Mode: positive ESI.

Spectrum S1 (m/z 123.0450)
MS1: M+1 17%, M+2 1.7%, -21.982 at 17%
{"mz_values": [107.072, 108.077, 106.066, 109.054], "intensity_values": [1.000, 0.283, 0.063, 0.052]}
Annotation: Tentative composition C7H7O2+. May be an in-source fragment. Some main peaks are unassigned, so the spectrum may be mixed. tR 65 s. CE 15.

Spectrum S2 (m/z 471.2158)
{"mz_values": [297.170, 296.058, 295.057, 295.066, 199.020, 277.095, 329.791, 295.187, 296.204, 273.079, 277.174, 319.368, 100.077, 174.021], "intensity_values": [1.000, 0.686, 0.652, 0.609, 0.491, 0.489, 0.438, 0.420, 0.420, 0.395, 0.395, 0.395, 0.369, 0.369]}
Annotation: Losses from the precursor: C6H8O6 to 295.187. Tentative formulas, best first: C22H35N2O7S+, score 0.09. The spectrum may be mixed. tR 233 s. CE 15.

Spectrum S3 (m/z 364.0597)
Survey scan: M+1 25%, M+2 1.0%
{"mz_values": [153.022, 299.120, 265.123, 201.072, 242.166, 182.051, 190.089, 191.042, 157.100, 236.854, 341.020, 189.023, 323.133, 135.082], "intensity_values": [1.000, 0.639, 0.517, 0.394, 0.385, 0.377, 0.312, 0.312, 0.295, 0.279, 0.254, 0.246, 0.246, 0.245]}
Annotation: Small ions: 135.082 C9H11O+. tR 250 s. CE 15.

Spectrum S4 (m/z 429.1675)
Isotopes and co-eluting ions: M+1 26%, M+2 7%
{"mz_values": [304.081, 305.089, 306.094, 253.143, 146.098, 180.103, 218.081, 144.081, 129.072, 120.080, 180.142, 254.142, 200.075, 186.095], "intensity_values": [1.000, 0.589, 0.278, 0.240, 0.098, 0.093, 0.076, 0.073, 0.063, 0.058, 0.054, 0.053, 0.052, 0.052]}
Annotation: Small ions: 146.098 C10H12N+, 144.081 C10H10N+. tR 284 s. CE 15.

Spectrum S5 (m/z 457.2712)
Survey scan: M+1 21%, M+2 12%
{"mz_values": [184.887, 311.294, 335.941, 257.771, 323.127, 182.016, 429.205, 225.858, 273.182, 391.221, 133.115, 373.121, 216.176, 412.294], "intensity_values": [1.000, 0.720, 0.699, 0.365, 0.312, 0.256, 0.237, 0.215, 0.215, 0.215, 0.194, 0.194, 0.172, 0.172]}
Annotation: Tentative composition C26H42KO4+. Another ion of the same compound would help confirm this. Some main peaks are unassigned, so the spectrum may be mixed. tR 679 s. CE 15.

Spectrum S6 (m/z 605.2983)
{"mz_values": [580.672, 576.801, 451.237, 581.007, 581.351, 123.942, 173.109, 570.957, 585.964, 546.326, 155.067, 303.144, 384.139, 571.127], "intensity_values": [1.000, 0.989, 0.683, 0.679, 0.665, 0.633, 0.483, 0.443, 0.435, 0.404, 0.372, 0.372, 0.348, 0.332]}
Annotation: Reads as multiply charged ion. Another ion of the same compound would help confirm this. The spectrum may be mixed. tR 763 s. CE 15.

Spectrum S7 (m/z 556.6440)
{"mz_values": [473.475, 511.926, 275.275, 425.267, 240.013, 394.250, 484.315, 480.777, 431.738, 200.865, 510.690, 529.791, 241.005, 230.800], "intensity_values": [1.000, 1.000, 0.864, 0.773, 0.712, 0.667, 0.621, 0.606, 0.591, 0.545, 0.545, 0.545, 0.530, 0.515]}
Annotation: Reads as multiply charged ion. Another ion of the same compound would help confirm this. The spectrum may be mixed. tR 771 s. CE 15.

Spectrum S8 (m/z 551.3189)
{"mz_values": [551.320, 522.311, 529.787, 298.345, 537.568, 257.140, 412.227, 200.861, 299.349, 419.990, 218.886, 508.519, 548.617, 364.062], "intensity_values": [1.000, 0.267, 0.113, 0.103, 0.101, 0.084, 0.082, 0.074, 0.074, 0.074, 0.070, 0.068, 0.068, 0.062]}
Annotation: Reads as multiply charged ion. Another ion of the same compound would help confirm this. The spectrum may be mixed. tR 772 s. CE 15.

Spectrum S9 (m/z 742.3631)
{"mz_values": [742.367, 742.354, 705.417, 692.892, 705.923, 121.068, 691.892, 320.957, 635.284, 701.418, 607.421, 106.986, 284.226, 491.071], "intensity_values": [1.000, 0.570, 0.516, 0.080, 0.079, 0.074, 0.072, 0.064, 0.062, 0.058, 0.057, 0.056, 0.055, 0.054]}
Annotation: Reads as multiply charged ion. Another ion of the same compound would help confirm this. The spectrum may be mixed. tR 786 s. CE 15.

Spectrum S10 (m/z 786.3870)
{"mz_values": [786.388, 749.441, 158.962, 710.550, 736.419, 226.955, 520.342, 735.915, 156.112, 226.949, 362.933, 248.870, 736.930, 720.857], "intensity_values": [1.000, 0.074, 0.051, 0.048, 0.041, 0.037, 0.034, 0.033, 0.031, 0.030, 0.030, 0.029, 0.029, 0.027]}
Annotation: Reads as multiply charged ion. Another ion of the same compound would help confirm this. The spectrum may be mixed. tR 787 s. CE 15.

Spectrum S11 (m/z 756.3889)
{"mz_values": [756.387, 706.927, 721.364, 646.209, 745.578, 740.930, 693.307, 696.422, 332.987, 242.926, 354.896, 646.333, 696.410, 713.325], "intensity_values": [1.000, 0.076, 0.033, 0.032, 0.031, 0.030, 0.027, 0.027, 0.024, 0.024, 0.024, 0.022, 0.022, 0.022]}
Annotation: Reads as multiply charged ion. Another ion of the same compound would help confirm this. The spectrum may be mixed. tR 789 s. CE 15.

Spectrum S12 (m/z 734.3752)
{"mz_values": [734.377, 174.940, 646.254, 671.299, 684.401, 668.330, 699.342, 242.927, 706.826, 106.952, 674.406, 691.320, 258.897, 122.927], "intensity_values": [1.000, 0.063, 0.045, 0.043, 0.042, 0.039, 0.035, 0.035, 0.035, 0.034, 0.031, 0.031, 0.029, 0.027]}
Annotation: Reads as multiply charged ion. Another ion of the same compound would help confirm this. The spectrum may be mixed. tR 791 s. CE 15.

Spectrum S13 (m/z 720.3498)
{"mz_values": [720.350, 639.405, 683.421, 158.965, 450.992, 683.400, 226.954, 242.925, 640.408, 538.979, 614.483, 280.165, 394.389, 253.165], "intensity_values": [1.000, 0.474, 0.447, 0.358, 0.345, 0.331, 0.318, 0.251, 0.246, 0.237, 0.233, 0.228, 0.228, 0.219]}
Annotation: Reads as multiply charged ion. Another ion of the same compound would help confirm this. The spectrum may be mixed. tR 795 s. CE 15.

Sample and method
Instrument: Waters SYNAPT G2-S
